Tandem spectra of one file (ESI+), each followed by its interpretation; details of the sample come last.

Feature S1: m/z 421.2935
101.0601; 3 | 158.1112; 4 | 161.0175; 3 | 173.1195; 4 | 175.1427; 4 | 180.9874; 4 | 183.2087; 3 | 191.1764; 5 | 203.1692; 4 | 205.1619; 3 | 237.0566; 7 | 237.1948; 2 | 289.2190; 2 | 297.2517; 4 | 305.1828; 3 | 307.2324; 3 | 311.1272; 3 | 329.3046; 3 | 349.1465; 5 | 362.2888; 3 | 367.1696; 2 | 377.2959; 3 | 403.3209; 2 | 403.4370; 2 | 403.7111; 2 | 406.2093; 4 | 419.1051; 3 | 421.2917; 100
Ion formula probably C23H42NaO5+. This ion alone may not settle the call. Eluted at 7.7 min.

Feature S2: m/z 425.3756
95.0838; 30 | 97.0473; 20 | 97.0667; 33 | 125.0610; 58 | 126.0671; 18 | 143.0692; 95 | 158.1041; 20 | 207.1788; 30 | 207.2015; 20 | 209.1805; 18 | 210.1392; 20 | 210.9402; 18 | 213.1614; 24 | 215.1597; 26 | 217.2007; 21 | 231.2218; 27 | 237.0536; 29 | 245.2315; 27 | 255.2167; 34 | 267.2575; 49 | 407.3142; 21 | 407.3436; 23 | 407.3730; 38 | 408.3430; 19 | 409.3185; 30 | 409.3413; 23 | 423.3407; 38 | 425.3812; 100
The ion is C30H49O+. A better scan would help confirm this. Some main peaks are unassigned, so the spectrum may be mixed. Eluted at 8.2 min.

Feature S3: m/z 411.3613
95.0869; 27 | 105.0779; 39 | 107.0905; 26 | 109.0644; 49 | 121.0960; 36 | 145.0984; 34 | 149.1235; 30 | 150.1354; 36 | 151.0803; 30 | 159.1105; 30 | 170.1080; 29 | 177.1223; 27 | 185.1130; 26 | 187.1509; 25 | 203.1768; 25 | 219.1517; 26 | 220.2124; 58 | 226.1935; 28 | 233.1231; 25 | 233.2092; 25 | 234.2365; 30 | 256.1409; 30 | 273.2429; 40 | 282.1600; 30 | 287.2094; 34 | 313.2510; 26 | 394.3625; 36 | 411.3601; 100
Ion formula probably C29H47O+. This ion alone may not settle the call. Some main peaks are unassigned, so the spectrum may be mixed. Eluted at 7.4 min.

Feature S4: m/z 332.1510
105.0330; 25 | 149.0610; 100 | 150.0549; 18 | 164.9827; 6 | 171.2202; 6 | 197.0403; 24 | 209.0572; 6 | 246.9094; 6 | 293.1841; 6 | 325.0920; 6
Likely Diethylene glycol dibenzoate, O=C(OCCOCCOC(=O)c1ccccc1)c1ccccc1 (C18H18O5, [M+NH4]+). Eluted at 1.4 min.
Candidates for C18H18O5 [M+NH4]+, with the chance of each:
0.81 Diethylene glycol dibenzoate, O=C(OCCOCCOC(=O)c1ccccc1)c1ccccc1
0.19 none of these
Annotated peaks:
105.0330 = C7H5O+ benzoyl
149.0610 = C9H9O2+ (piece *CCOC(=O)c1ccccc1)
150.0549 = C8H8NO2+

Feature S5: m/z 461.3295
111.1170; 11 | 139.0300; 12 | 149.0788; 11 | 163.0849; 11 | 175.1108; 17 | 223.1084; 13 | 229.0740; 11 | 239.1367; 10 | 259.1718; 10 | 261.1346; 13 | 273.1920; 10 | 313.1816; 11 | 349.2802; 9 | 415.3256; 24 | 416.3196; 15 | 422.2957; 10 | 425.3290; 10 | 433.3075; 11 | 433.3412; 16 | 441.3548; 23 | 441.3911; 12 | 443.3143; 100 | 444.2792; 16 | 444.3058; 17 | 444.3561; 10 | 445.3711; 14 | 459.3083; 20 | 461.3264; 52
Ion formula probably C28H45O5+. A better scan would help confirm this. Eluted at 7.6 min.

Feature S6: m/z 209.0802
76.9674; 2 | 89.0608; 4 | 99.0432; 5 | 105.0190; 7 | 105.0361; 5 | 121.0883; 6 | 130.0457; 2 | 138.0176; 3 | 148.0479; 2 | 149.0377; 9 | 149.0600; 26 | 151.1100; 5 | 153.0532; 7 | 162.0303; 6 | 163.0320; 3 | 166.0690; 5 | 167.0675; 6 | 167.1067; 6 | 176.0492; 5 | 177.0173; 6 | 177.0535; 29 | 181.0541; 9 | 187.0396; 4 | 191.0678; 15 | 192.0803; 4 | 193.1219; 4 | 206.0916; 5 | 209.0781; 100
Mass differences fit CH4O to 177.0535, C2H4O2 to 149.0600. By mass alone: 89.0608 C4H9O2+. Eluted at 3.1 min.

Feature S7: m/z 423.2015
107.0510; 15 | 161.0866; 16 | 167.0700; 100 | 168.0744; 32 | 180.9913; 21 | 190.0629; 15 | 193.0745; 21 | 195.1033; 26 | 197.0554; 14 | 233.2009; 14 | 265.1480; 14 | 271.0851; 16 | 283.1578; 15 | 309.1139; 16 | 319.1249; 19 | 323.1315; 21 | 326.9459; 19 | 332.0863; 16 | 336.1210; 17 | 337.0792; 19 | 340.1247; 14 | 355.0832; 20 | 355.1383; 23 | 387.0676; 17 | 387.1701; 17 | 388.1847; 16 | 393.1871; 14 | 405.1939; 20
Ion formula probably C22H31O8+. A better scan would help confirm this. Some main peaks are unassigned, so the spectrum may be mixed. Eluted at 3.1 min.

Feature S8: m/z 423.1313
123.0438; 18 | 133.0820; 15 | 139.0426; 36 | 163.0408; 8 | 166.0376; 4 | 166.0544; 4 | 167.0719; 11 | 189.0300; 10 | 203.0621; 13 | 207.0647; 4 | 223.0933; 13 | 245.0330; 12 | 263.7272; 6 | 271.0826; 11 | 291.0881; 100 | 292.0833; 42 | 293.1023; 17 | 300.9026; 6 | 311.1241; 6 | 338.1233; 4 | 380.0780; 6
Tentatively Oc1ccc(C2Oc3cc(OC4OCC(O)C(O)C4O)cc(O)c3CC2O)cc1O or a related isomer (C20H22O10, [M+H]+). Eluted at 1.8 min.
Candidates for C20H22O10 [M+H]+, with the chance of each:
0.16 Oc1ccc(C2Oc3cc(OC4OCC(O)C(O)C4O)cc(O)c3CC2O)cc1O
0.07 OCC1OC(Oc2cc(O)c3c(c2)OC(c2ccc(O)c(O)c2)C(O)C3)C(O)C1O
0.77 none of these
Annotated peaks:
123.0438 = C7H7O2+
163.0408 = C9H7O3+
167.0719 = C9H11O3+
207.0647 = C11H11O4+
271.0826 = C12H15O7+
291.0881 = C15H15O6+
293.1023 = C15H17O6+

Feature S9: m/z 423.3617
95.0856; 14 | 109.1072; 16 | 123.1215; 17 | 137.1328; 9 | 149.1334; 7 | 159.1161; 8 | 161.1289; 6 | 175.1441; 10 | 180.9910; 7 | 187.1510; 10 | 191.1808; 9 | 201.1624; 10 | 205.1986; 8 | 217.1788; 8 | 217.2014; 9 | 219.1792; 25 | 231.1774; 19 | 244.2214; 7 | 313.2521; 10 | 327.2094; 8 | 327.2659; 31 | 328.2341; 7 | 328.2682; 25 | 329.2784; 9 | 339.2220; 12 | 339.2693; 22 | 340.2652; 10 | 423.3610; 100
Ion formula probably C30H47O+. Eluted at 8.4 min.

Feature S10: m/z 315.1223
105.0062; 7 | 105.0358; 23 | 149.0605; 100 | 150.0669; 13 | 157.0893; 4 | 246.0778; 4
Likely Diethylene glycol dibenzoate, O=C(OCCOCCOC(=O)c1ccccc1)c1ccccc1 (C18H18O5, [M+H]+). A better scan would help confirm this. Eluted at 0.8 min.
Candidates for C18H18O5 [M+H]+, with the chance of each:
0.87 Diethylene glycol dibenzoate, O=C(OCCOCCOC(=O)c1ccccc1)c1ccccc1
0.13 none of these
Annotated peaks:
149.0605 = C9H9O2+ (piece *CCOC(=O)c1ccccc1)

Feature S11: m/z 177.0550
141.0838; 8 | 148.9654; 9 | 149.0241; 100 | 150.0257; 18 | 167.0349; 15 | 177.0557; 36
The ion is C10H9O3+. A better scan would help confirm this. Eluted at 4.7 min.
Candidates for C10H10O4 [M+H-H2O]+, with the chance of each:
0.32 Monoethyl phthalate, CCOC(=O)c1ccccc1C(=O)O
0.68 none of these
Annotated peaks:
149.0241 = C8H5O3+ (loss of C2H4)
177.0557 = precursor

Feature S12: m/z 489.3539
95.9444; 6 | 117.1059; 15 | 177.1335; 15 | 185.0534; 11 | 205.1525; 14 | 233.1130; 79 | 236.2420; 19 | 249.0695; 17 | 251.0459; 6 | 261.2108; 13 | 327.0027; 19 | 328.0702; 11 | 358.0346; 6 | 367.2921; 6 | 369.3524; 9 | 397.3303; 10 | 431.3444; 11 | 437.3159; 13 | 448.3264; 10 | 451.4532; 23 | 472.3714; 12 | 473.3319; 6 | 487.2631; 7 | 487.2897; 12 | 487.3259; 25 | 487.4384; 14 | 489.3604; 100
The ion is C28H50NaO5+. A better scan would help confirm this. Some main peaks are unassigned, so the spectrum may be mixed. Eluted at 8.4 min.

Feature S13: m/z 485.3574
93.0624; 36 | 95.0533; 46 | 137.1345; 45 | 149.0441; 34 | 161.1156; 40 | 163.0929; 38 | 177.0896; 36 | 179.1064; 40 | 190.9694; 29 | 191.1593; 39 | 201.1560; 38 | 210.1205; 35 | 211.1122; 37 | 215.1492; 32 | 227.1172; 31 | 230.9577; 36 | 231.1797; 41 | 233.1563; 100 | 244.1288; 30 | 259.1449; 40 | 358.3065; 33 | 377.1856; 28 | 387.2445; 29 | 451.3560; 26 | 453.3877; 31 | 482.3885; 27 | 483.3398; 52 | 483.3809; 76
Ion formula probably C29H50NaO4+. This ion alone may not settle the call. Some main peaks are unassigned, so the spectrum may be mixed. Eluted at 7.9 min.

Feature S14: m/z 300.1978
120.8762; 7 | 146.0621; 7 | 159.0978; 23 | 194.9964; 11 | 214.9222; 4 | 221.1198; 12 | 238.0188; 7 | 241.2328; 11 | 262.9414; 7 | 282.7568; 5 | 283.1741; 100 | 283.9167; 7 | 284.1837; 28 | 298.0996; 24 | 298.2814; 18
Ion formula probably C12H30NO7+. A better scan would help confirm this. Eluted at 2.1 min.

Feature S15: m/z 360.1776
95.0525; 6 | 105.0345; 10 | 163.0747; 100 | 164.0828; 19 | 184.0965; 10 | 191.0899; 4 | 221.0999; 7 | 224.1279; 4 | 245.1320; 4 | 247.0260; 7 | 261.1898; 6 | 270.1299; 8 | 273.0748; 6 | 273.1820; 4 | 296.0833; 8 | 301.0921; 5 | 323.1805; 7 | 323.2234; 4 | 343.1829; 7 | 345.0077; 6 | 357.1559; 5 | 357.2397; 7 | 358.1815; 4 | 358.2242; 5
Ion formula probably C20H26NO5+. Eluted at 4.4 min.
Annotated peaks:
105.0345 = C7H5O+
163.0747 = C10H11O2+
184.0965 = C9H14NO3+
191.0899 = C8H15O5+
224.1279 = C12H18NO3+
245.1320 = C19H17+
270.1299 = C20H16N+ (loss of H10O5)
273.0748 = C15H13O5+ (loss of C5H13N)
273.1820 = C18H25O2+ (loss of C2HNO3)

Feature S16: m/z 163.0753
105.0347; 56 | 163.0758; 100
C10H11O2+; most likely C10H10O2 as [M+H]+. No structure assigned. Eluted at 6.0 min.
Candidates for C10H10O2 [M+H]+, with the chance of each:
0.34 Allyl benzoate, C=CCOC(=O)c1ccccc1
0.10 Benzoylacetone, CC(=O)CC(=O)c1ccccc1
0.10 1-(7-methoxycyclohepta-1,3,4,6-tetraen-1-yl)ethanone, COC1=CC=C=CC=C1C(C)=O
0.46 none of these
Annotated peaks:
105.0347 = C7H5O+ (loss of C3H6O)
163.0758 = precursor

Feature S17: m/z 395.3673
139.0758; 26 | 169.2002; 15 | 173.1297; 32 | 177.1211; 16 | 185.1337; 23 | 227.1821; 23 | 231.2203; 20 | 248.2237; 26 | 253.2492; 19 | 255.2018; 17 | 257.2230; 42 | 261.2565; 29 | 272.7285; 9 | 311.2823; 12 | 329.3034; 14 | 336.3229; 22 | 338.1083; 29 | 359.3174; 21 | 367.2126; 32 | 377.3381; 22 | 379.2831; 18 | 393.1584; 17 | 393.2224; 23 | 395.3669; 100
Ion formula probably C29H47+. A better scan would help confirm this. Some main peaks are unassigned, so the spectrum may be mixed. Eluted at 8.2 min.

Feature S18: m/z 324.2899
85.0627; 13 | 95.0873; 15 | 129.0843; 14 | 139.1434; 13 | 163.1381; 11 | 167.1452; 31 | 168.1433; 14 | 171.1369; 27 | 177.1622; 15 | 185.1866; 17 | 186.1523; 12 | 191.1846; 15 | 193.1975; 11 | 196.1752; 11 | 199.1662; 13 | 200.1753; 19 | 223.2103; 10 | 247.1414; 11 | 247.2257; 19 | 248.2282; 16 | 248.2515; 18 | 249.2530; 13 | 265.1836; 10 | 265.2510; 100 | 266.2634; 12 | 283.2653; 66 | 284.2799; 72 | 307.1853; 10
Ion formula probably C20H38NO2+. Some main peaks are unassigned, so the spectrum may be mixed. Eluted at 7.8 min.

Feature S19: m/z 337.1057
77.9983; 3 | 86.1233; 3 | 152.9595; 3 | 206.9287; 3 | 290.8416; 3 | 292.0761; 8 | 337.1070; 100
Ion formula probably C18H18NaO5+. This ion alone may not settle the call. Eluted at 1.3 min.

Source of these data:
Organism: Homo sapiens
Instrument: maXis
Method: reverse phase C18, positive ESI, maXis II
Material: skin swab
Treatment: decomposition of donor body outdoors
Extract: 80% methanol
Clinical group: deceased
Study: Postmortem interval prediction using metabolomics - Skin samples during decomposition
